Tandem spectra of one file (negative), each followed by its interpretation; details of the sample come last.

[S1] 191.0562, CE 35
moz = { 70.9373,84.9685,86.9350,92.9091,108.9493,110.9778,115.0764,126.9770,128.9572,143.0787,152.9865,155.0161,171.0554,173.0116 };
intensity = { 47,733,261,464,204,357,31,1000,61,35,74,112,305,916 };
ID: Ion formula probably C7H11O6-. A better scan would help confirm this. Some main peaks are unassigned, so the spectrum may be mixed. The spectrum may be mixed. Retention time: 13.3 min.

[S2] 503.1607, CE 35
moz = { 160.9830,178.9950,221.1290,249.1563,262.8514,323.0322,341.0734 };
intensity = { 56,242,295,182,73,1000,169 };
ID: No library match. Candidate ion formulas, none certain: C26H26F3N2O3S- (score 0.40, explains 85%). Retention time: 12.4 min.

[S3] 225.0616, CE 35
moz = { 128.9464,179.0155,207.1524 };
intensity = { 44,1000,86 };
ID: Ion formula probably C7H13O8-. A better scan would help confirm this. Some main peaks are unassigned, so the spectrum may be mixed. The spectrum may be mixed. Retention time: 12.1 min.

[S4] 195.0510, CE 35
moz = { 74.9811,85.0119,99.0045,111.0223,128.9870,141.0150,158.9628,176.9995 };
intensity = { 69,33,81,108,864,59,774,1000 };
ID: Ion formula probably C6H11O7-. A better scan would help confirm this. Some main peaks are unassigned, so the spectrum may be mixed. Retention time: 12.0 min.

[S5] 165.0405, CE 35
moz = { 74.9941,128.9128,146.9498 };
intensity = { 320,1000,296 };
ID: Ion formula probably C5H9O6-. A better scan would help confirm this. Some main peaks are unassigned, so the spectrum may be mixed. Retention time: 12.8 min.

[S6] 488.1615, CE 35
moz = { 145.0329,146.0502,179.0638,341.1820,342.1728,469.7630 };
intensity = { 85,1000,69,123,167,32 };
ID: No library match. Candidate ion formulas, none certain: C20H31N3O7PS- (score 0.10, explains 89%). Retention time: 12.1 min.

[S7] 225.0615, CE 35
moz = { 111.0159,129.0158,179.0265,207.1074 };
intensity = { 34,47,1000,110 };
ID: Ion formula probably C7H13O8-. Some main peaks are unassigned, so the spectrum may be mixed. Retention time: 12.2 min.

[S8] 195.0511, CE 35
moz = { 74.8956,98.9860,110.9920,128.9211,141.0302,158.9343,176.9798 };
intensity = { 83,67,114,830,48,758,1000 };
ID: Ion formula probably C6H11O7-. A better scan would help confirm this. Some main peaks are unassigned, so the spectrum may be mixed. Retention time: 12.0 min.

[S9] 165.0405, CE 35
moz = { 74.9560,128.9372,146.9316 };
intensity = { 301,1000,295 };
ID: Ion formula probably C5H9O6-. Some main peaks are unassigned, so the spectrum may be mixed. Retention time: 12.8 min.

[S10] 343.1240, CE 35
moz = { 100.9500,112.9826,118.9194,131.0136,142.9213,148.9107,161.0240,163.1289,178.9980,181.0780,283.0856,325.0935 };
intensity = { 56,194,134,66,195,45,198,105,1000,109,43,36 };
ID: Ion formula probably C12H23O11-. A better scan would help confirm this. Estimated probability 0.70. Retention time: 12.2 min.
Fragment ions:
161.0240 C9H5O3-

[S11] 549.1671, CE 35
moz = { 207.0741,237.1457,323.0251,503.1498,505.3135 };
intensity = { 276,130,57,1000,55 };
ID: Ion formula probably C19H33O18-. A better scan would help confirm this. Some main peaks are unassigned, so the spectrum may be mixed. Retention time: 12.8 min.

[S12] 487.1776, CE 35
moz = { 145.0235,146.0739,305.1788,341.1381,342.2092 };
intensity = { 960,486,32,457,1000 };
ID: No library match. Candidate ion formulas, none certain: C25H26F3N4OS- (score 0.23, explains 94%). Retention time: 11.9 min.

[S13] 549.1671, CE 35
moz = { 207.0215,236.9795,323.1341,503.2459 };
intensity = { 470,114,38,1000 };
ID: Ion formula probably C19H33O18-. A better scan would help confirm this. Some main peaks are unassigned, so the spectrum may be mixed. Retention time: 12.8 min.

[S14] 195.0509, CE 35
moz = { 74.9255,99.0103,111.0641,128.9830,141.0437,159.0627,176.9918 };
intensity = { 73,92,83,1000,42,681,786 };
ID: The ion is C6H11O7-. Some main peaks are unassigned, so the spectrum may be mixed. Retention time: 12.4 min.

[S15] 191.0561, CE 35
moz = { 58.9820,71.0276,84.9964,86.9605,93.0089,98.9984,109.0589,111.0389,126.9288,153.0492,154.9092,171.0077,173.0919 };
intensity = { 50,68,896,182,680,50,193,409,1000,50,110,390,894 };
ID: Ion formula probably C7H11O6-. Some main peaks are unassigned, so the spectrum may be mixed. The spectrum may be mixed. Retention time: 13.4 min.

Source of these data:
Listed for the study as a whole: Petroselinum crispum, blank sample
Acquired on: LTQ-FT (Thermo Fisher Scientific)
Sample: cultivar: Paramount; organism: Petroselinum crispum; tissue: shoot
Dataset: LC-MS analysis of parsley
